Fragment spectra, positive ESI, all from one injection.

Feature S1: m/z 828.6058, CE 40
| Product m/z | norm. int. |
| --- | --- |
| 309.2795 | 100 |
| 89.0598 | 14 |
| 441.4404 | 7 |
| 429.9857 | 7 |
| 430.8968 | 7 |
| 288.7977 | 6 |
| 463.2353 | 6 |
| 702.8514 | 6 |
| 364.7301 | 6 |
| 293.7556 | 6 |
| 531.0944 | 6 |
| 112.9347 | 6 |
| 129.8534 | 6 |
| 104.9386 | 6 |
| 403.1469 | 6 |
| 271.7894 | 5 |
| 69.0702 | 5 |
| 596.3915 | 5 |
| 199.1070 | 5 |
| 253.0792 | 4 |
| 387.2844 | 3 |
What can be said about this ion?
[M+NH4]+ of C42H82O14; a weak lead is CCCCCCCCC=CCCCCCCCC(=O)OCCOCCOCCOCCOCCOCCOCCOCCOCCOCCOCCOCCO or something close to it. A better scan would help confirm this.
Possible structures for C42H82O14 [M+NH4]+ (probability): 63% CCCCCCCCC=CCCCCCCCC(=O)OCCOCCOCCOCCOCCOCCOCCOCCOCCOCCOCCOCCO | 37% none of these

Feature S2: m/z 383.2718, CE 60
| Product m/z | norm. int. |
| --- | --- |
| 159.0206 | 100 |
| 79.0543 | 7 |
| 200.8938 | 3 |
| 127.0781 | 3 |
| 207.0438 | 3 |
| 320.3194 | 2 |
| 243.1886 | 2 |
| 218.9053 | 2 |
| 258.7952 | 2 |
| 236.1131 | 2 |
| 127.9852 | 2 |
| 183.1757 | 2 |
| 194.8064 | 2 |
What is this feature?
By mass alone: 79.0543 C6H7+. Ranked ion formulas (unconfirmed): C22H40O3P+ 0.11. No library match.

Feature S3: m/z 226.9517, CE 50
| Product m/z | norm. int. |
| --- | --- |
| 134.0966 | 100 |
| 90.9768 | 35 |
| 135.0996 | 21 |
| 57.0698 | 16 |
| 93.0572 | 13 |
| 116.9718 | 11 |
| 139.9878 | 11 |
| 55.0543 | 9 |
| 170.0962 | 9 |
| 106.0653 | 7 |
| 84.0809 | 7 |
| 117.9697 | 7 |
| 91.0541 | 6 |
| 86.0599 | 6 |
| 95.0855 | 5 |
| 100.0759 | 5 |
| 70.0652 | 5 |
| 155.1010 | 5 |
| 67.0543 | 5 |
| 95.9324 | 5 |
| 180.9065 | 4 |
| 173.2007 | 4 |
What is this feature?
Likely inorganic or metal-containing ion. A better scan would help confirm this.

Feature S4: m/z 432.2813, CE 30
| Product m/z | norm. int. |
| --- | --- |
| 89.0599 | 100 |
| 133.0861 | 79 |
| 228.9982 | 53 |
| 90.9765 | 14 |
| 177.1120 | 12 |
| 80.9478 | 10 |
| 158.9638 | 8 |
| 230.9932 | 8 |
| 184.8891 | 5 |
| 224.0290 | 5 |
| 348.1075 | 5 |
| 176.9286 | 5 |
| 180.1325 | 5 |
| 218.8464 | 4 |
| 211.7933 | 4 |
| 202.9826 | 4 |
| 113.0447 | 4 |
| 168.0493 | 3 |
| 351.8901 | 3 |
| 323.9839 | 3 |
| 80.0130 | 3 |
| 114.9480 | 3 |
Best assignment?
Fragments: 177.1120 C8H17O4+, 133.0861 C6H13O3+, 89.0599 C4H9O2+. Likely Nonaethylene glycol, OCCOCCOCCOCCOCCOCCOCCOCCOCCO (C18H38O10, [M+NH4]+).
Possible structures for C18H38O10 [M+NH4]+ (probability): 73% Nonaethylene glycol, OCCOCCOCCOCCOCCOCCOCCOCCOCCO | 27% none of these

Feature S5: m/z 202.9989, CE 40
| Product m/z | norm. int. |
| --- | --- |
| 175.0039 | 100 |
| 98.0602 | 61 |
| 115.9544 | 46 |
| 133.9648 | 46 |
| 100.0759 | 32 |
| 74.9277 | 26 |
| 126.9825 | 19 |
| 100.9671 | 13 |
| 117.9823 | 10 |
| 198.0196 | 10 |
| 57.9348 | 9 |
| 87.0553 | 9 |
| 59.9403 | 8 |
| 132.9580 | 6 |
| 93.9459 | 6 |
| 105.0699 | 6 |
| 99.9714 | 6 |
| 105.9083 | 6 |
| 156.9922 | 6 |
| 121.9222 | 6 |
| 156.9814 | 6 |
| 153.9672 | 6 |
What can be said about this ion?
Precursor loses CO to 175.0039. No confident formula. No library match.

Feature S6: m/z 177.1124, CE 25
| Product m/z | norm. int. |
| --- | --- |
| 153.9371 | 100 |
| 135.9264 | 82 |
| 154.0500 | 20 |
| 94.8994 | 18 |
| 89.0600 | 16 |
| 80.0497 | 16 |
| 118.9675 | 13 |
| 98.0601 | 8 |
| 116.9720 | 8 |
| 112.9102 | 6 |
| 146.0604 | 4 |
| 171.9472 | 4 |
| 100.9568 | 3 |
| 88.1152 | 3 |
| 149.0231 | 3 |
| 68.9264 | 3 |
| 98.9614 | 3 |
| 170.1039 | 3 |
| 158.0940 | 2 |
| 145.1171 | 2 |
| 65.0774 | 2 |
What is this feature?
By mass alone: 98.0601 C5H8NO+, 89.0600 C4H9O2+, 80.0497 C5H6N+. No confident formula. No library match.

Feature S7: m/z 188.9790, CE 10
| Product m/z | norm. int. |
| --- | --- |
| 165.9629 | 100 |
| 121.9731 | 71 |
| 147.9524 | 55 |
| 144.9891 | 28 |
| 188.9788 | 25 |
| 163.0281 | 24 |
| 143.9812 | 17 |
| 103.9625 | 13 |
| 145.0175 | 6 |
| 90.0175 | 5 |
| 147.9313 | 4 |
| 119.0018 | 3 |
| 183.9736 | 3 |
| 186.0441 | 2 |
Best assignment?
Likely inorganic or metal-containing ion.

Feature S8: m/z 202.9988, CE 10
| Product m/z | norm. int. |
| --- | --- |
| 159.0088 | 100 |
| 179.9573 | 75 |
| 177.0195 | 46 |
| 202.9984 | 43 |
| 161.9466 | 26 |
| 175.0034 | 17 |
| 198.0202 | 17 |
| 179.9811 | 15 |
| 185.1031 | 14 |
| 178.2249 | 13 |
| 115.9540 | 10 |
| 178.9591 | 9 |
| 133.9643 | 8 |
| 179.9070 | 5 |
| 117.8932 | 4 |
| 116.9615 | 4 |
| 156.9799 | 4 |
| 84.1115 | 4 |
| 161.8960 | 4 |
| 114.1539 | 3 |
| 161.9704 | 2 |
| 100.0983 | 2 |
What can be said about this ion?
Precursor loses CO to 175.0034, CO2 to 159.0088. No confident formula. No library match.

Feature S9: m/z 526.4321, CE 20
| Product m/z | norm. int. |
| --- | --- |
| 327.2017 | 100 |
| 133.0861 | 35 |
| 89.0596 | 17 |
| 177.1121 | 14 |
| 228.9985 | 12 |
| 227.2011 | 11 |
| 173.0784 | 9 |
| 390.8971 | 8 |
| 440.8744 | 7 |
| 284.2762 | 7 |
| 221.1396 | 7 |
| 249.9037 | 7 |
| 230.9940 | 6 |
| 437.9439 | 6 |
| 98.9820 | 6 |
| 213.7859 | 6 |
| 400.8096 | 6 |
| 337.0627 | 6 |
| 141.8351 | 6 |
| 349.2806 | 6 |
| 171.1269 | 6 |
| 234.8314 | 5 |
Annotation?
Fragment formulas: 327.2017 C14H31O8+, 227.2011 C14H27O2+. Best ion formula, uncertain: C27H60NO8+.

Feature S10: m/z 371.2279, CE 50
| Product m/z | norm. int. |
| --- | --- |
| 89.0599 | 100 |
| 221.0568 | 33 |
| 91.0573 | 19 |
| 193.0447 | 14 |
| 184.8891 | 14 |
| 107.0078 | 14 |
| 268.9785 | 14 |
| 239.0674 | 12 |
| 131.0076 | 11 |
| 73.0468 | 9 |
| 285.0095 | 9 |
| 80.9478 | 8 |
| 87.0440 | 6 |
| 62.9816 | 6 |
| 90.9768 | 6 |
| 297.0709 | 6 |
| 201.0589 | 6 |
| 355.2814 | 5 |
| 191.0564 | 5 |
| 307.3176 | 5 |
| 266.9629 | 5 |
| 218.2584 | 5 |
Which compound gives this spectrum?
Best ion formula, uncertain: C16H35O9+. The call may need more than this one scan. Some main peaks are unassigned, so the spectrum may be mixed.

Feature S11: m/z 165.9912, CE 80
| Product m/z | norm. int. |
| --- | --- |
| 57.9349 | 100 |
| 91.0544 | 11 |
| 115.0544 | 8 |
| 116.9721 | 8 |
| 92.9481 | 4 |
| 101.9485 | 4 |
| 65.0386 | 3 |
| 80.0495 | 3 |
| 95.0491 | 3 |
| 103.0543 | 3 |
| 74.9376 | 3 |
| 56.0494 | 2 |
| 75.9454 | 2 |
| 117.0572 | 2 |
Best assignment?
Likely inorganic or metal-containing ion. A better scan would help confirm this.

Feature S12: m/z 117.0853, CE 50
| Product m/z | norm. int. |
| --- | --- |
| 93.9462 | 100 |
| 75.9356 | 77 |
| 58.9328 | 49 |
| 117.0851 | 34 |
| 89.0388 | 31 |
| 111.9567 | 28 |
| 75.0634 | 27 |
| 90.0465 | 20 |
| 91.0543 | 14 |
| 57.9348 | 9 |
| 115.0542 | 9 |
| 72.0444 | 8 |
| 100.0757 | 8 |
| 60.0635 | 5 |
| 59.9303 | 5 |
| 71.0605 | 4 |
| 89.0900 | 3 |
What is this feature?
No confident formula. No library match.

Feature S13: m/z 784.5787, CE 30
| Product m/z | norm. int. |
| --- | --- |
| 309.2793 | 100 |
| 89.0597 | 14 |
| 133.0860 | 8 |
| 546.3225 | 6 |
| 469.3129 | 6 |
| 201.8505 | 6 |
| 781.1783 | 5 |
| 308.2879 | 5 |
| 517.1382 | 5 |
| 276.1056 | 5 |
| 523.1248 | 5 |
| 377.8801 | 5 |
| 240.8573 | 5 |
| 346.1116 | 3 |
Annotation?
Ion C40H82NO13+, likely [M+NH4]+ of C40H78O13; structure open. A better scan would help confirm this.
Possible structures for C40H78O13 [M+NH4]+ (probability): 18% CCCCCCCCC=CCCCCCCCC(=O)OCCOCCOCCOCCOCCOCCOCCOCCOCCOCCOCCO (in silico) | 82% none of these

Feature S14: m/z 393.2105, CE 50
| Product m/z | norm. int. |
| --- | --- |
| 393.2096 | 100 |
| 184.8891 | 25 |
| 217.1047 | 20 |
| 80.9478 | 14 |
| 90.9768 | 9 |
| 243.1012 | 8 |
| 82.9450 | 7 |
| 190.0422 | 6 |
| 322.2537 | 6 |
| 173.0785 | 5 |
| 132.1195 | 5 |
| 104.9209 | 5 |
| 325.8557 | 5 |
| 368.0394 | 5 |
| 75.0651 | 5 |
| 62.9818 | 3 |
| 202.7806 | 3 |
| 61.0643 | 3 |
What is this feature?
Composition C16H34NaO9+; not identified further. This ion alone may not settle the call.

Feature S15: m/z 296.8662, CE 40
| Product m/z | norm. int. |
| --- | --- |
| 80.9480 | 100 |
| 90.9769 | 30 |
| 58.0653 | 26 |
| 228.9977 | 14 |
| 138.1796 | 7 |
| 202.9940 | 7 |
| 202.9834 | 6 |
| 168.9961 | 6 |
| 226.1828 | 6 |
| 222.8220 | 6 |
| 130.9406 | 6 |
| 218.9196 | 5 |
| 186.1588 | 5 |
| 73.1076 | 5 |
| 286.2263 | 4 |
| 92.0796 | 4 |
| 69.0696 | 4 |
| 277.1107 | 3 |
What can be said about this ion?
Likely inorganic or metal-containing ion.

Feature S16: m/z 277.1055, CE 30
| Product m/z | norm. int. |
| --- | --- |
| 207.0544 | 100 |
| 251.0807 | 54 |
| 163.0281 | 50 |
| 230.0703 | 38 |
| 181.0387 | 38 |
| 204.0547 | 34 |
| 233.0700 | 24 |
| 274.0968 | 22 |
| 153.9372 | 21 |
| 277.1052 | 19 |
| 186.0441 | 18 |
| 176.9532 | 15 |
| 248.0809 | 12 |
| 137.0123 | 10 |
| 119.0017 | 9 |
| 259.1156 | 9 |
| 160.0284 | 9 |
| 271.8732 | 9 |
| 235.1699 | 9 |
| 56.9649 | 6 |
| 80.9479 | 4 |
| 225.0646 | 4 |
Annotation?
Likely inorganic or metal-containing ion. A better scan would help confirm this.

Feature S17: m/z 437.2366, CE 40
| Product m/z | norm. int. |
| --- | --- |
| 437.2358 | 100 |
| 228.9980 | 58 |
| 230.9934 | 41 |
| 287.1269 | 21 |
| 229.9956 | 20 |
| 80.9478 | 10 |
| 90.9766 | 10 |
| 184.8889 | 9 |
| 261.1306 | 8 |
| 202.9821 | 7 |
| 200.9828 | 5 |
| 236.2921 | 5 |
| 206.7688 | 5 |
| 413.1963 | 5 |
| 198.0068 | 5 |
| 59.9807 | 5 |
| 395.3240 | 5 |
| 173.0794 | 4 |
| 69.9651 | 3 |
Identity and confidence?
Composition C18H38NaO10+; not identified further. This ion alone may not settle the call.

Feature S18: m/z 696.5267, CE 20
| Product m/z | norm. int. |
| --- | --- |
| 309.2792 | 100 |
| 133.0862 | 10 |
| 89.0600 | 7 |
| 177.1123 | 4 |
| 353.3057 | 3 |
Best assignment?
Assigned ions: 309.2792 C20H37O2+, 133.0862 C6H13O3+, 89.0600 C4H9O2+. [M+NH4]+ of C36H70O11; a weak lead is CCCCCCCCC=CCCCCCCCC(=O)OCCOCCOCCOCCOCCOCCOCCOCCOCCO or something close to it.
Possible structures for C36H70O11 [M+NH4]+ (probability): 64% CCCCCCCCC=CCCCCCCCC(=O)OCCOCCOCCOCCOCCOCCOCCOCCOCCO | 36% none of these

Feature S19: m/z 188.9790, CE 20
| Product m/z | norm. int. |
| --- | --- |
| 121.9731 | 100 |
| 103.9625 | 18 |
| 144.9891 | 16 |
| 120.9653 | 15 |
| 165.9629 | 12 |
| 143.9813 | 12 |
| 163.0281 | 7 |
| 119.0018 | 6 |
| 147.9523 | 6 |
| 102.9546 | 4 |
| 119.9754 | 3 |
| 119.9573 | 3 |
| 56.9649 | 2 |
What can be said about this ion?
Likely inorganic or metal-containing ion.

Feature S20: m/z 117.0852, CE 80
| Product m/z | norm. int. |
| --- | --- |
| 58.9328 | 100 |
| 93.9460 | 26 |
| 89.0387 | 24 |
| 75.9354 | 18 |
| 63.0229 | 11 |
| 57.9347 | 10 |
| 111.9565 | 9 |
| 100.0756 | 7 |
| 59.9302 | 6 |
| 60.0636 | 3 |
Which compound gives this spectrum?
No confident formula. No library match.

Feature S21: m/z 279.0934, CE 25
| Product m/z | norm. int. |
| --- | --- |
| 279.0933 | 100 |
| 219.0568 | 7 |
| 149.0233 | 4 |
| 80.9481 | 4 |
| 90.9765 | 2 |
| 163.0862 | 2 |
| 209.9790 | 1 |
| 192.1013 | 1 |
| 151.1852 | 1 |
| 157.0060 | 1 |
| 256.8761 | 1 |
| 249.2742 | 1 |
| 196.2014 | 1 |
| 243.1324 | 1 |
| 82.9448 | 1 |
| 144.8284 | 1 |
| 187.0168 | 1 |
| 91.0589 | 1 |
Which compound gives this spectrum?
Best ion formula, uncertain: C18H16OP+. The call may need more than this one scan.

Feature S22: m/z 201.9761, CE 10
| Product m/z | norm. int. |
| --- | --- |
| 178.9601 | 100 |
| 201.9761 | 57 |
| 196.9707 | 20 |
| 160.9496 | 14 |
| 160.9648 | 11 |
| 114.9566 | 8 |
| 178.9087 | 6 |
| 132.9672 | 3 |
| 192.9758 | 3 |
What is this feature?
Likely inorganic or metal-containing ion.

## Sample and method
Source given for the study: Homo sapiens
Dataset: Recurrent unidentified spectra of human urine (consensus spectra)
